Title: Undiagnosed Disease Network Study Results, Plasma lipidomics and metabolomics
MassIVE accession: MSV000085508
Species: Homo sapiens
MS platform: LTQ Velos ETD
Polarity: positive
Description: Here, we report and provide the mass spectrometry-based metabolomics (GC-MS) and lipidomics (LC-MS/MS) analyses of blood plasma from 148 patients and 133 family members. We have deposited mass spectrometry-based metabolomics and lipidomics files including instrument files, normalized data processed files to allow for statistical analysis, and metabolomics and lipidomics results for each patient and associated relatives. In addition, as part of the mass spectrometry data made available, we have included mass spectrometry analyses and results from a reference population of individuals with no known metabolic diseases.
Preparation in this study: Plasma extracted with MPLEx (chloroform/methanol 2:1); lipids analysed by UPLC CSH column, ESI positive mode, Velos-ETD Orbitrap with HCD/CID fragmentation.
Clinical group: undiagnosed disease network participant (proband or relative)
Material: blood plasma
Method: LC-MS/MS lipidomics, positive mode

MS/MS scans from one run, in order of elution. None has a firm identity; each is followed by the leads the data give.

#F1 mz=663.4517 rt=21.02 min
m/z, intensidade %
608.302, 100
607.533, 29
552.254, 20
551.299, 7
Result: The ion is C42H64O4P+. This scan alone may not settle the call. Much of the strong signal is not assigned to this ion.

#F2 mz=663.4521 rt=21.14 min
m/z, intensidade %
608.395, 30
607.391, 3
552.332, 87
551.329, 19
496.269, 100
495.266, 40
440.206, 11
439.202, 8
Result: [M+H]+ of C42H63O4P, probably Tris(2,4-di-tert-butylphenyl)phosphate, CC(C)(C)c1ccc(OP(=O)(Oc2ccc(C(C)(C)C)cc2C(C)(C)C)Oc2ccc(C(C)(C)C)cc2C(C)(C)C)c(C(C)(C)C)c1.

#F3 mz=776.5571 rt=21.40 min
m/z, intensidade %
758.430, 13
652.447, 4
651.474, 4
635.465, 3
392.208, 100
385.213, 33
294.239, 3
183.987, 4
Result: The ion is C45H79NO7P+. This scan alone may not settle the call.

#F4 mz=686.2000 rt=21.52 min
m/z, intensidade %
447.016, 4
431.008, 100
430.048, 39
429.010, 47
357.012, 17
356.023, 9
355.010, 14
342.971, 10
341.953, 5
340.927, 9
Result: Reads as siloxane background ion. This scan alone may not settle the call. Confidence 0.93.

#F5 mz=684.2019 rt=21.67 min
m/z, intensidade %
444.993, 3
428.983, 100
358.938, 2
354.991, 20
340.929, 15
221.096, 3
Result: Reads as siloxane background ion. This scan alone may not settle the call. Confidence 0.93.

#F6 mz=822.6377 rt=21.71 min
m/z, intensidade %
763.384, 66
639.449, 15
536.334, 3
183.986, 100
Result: Tentative composition C48H89NO7P+. This scan alone may not settle the call. Much of the strong signal is not assigned to this ion.

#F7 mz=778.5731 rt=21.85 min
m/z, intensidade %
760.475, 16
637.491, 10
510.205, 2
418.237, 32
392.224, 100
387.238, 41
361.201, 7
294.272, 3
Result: The ion is C45H81NO7P+. This scan alone may not settle the call.

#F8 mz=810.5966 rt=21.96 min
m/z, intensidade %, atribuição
810.598, 9, precursor
751.524, 23, C41H77NaO8P+ (C3H9N lost)
750.566, 3, 
627.531, 71, C39H72NaO4+ (C5H14NO4P lost)
626.576, 7, 
625.572, 3, 
605.551, 54, C39H73O4+
467.253, 5, C23H41NaO6P+
184.073, 54, 
146.982, 100, C2H5NaO4P+
Result: The ion is C44H86NNaO8P+. This scan alone may not settle the call. Confidence 0.92.

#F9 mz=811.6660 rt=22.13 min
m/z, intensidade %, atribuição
794.631, 13, 
793.622, 8, 
753.484, 6, 
752.490, 17, 
628.509, 3, 
184.996, 10, C2H6N2O6P+
184.052, 100, 
Result: Likely the lipid SM 42:3;O2 (C47H91N2O6P, [M+H]+). This scan alone may not settle the call. Confidence 0.77.

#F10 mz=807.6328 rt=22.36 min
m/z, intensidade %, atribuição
807.637, 4, precursor
748.562, 41, C42H80NNaO6P+ (C3H9N lost)
624.569, 100, 
602.589, 2, 
584.577, 2, 
146.982, 11, C2H5NaO4P+
Result: Tentatively the lipid SM 40:2;O2 (C45H89N2O6P, [M+Na]+). Confidence 0.51.

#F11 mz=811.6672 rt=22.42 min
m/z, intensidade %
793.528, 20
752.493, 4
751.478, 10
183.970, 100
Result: Tentative composition C47H92N2O6P+. This scan alone may not settle the call. Much of the strong signal is not assigned to this ion.

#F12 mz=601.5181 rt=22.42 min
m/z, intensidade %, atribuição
601.519, 100, precursor
545.494, 18, C36H65O3+ (C3H4O lost)
527.483, 13, C36H63O2+ (C3H6O2 lost)
263.237, 16, C18H31O+
135.117, 14, C10H15+
123.117, 11, C9H15+
121.101, 15, C9H13+
109.101, 20, C8H13+
97.101, 8, C7H13+
95.085, 27, C7H11+
Result: Tentative composition C39H69O4+. Confidence 0.85.

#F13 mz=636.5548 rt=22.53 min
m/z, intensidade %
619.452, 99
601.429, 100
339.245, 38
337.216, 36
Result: Tentative composition C39H74NO5+. Another ion of the same compound would help confirm this. Much of the strong signal is not assigned to this ion.

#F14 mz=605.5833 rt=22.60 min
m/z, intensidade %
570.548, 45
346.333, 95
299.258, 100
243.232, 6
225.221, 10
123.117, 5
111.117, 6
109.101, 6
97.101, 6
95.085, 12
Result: Reads as inorganic or metal-containing ion. This scan alone may not settle the call. Confidence 0.78.

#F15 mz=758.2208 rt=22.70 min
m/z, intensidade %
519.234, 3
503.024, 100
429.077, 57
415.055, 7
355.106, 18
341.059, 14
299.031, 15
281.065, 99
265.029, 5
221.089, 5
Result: Reads as siloxane background ion. This scan alone may not settle the call. Confidence 0.93.

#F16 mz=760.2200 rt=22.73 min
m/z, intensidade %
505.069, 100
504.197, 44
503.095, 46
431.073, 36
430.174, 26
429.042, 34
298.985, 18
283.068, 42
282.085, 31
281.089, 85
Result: Reads as siloxane background ion. This scan alone may not settle the call. Confidence 0.93.

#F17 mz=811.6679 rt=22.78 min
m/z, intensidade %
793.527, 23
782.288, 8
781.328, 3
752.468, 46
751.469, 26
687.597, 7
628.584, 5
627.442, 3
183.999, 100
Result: Tentative composition C47H92N2O6P+. This scan alone may not settle the call.

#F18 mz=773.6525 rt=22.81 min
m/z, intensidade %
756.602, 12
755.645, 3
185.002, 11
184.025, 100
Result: Likely the lipid SM 39:1;O2 (C44H89N2O6P, [M+H]+). This scan alone may not settle the call. Confidence 0.89.

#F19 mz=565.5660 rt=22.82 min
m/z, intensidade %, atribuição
565.569, 2, precursor
327.337, 33, C20H43N2O+
310.311, 100, C20H40NO+
309.327, 21, C20H41N2+
299.306, 34, C18H39N2O+
282.280, 97, C18H36NO+
281.296, 22, C18H37N2+
Result: Likely N-[2-(hexadecanoylamino)ethyl]octadecanamide, CCCCCCCCCCCCCCCCCC(=O)NCCNC(=O)CCCCCCCCCCCCCCC or a close isomer (C36H72N2O2, [M+H]+). Likely class: Fatty Acyls. Confidence 0.73.
Candidates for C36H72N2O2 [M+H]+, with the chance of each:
N-[2-(hexadecanoylamino)ethyl]octadecanamide, CCCCCCCCCCCCCCCCCC(=O)NCCNC(=O)CCCCCCCCCCCCCCC: 73%
none of these: 27%

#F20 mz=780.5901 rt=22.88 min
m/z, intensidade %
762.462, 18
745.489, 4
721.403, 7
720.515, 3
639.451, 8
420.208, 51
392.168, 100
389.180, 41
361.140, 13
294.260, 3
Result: The ion is C45H83NO7P+. This scan alone may not settle the call.

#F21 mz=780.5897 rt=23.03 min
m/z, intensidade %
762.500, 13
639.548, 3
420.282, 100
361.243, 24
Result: Tentatively the lipid PE 40:3 (C45H84NO8P, [M+H-H2O]+). This scan alone may not settle the call. Confidence 0.67.

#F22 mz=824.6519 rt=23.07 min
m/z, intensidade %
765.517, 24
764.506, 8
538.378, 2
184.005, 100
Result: Tentative composition C48H91NO7P+. This scan alone may not settle the call. Much of the strong signal is not assigned to this ion.

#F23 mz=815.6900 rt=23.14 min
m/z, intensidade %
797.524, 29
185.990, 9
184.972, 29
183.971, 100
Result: Tentative composition C47H94N2O6P+. The selected precursor is its M+2 isotope peak.

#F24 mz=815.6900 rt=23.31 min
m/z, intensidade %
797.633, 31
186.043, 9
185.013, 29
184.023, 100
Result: Tentative composition C47H94N2O6P+. The selected precursor is its M+2 isotope peak.

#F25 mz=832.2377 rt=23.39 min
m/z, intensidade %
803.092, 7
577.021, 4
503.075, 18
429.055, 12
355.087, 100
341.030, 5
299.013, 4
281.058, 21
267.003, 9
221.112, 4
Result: Reads as siloxane background ion. This scan alone may not settle the call. Confidence 0.93.

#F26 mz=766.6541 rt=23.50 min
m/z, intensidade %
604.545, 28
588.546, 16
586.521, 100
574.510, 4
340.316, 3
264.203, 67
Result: Tentative composition C46H88NO7+. This scan alone may not settle the call.

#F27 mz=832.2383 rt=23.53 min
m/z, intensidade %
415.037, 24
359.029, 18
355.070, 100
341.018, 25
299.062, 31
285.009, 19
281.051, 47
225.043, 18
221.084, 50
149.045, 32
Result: By mass alone: 149.045 C5H9O5+.

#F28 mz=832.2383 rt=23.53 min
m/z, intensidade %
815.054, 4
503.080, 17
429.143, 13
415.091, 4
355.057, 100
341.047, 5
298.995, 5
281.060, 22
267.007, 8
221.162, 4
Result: Reads as siloxane background ion. This scan alone may not settle the call. Confidence 0.93.

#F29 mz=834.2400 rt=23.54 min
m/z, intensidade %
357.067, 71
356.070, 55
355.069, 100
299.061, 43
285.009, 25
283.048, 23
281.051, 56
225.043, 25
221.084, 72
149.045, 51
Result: By mass alone: 149.045 C5H9O5+.

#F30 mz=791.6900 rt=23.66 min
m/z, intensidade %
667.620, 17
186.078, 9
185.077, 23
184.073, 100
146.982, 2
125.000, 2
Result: Tentatively the lipid PE-Cer 43:0;O2 (C45H93N2O6P, [M+H]+). The selected precursor is its M+2 isotope peak. Confidence 0.55.

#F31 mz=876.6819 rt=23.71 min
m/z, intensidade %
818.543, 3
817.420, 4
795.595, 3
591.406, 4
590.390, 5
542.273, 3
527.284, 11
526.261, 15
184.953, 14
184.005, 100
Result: Tentative composition C52H95NO7P+. This scan alone may not settle the call. Much of the strong signal is not assigned to this ion.

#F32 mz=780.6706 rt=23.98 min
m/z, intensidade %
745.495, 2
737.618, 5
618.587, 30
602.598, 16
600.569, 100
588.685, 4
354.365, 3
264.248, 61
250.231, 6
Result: Ion C47H90NO7+, likely [M+H-H2O]+ of C47H91NO8; structure open. Likely class: Sphingolipids. This scan alone may not settle the call. Confidence 0.92.

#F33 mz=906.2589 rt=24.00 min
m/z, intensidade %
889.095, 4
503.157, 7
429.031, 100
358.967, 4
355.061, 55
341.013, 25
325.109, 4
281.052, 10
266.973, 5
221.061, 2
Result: Reads as siloxane background ion. This scan alone may not settle the call. Confidence 0.93.

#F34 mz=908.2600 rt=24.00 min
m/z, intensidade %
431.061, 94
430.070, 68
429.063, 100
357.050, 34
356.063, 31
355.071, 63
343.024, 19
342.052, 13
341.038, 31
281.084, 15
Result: Reads as siloxane background ion. This scan alone may not settle the call. Confidence 0.93.
